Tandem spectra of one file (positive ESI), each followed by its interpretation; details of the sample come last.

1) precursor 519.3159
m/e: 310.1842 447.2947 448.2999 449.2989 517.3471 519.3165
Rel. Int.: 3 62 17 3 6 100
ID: Ion C24H48NaO10+, likely [M+Na]+ of C24H48O10; structure open. This ion alone may not settle the call. RT 309 s.

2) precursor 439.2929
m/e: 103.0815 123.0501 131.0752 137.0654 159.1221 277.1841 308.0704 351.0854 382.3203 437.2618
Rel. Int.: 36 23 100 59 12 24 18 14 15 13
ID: Tentative composition C21H43O9+. This ion alone may not settle the call. Some main peaks are unassigned, so the spectrum may be mixed. RT 292 s.

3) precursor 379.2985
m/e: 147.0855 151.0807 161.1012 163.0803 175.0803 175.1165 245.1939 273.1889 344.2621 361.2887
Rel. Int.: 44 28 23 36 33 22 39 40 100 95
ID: Tentative composition C22H39N2O3+. This scan alone may not settle the call. Some main peaks are unassigned, so the spectrum may be mixed. RT 304 s.

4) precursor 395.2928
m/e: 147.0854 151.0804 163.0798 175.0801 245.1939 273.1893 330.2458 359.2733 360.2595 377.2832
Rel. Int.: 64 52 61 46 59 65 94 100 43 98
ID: Tentative composition C22H39N2O4+. This scan alone may not settle the call. Some main peaks are unassigned, so the spectrum may be mixed. RT 299 s.

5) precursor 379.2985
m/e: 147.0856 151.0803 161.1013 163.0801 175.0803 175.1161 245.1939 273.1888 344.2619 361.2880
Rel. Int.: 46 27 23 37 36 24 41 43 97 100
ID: Tentative composition C22H39N2O3+. This scan alone may not settle the call. Some main peaks are unassigned, so the spectrum may be mixed. RT 306 s.

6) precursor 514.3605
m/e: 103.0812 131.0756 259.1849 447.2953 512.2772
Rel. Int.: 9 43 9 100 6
label: - - - [C23H43O8+ (CH9NO2 lost)] -
ID: Ion C24H52NO10+, likely [M+NH4]+ of C24H48O10; structure open. This scan alone may not settle the call. RT 311 s.
Possible structures for C24H48O10 [M+NH4]+ (probability): CC(O)COC(C)COC(C)COC(C)COC(C)COC(C)COC(C)COC(C)C(=O)O (in silico): 0.12; none of these: 0.88

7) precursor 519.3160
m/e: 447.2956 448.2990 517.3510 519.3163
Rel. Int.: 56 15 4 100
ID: Ion C24H48NaO10+, likely [M+Na]+ of C24H48O10; structure open. Likely class: Carboxylic acids and derivatives. RT 311 s.
Possible structures for C24H48O10 [M+Na]+ (probability): CC(O)COC(C)COC(C)COC(C)COC(C)COC(C)COC(C)COCCC(=O)O: 0.22; CC(O)COC(C)COC(C)COC(C)COC(C)COC(C)COC(C)COC(C)C(=O)O (in silico): 0.04; CCCCCCCOCCOCCOCCOCCOCCOCCOCCOCCC(=O)O: 0.03; CC(CO)OCC(C)OCC(C)OCC(C)OCC(C)OCC(C)OCC(C)OCCC(=O)O (in silico): 0.03; none of these: 0.68

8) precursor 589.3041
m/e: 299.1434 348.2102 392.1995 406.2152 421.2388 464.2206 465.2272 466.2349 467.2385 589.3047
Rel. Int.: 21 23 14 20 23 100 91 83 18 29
label: - [C22H26N3O+] [C23H26N3O3+] - - - [C28H33O6+] [C26H32N3O5+] - [C33H41N4O6+ (precursor)]
ID: Ion C33H41N4O6+, likely [M+H]+ of C33H40N4O6; structure open. RT 294 s.
Possible structures for C33H40N4O6 [M+H]+ (probability): CC=C1C(=CC2=NC(=Cc3[nH]c(CC4NC(=O)C(CC)=C4C)c(C)c3CCC(=O)O)C(CCC(=O)O)=C2C)NC(=O)C1C (in silico): 0.13; none of these: 0.87

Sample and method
Species: Mus musculus
MS platform: impact
Preparation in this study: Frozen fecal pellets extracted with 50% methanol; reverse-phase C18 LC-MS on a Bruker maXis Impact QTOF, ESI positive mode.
Infection phase: post
Material: feces
Treatment: uninfected control
Time: day 35 post-infection
Method: LC-MS C18 positive ESI, maXis Impact
Latitude and longitude as deposited: 32.84 N, 117.26 W
Health: healthy
Extract: 50% methanol
Keywords: Chagas, fecal, Trypanosoma cruzi
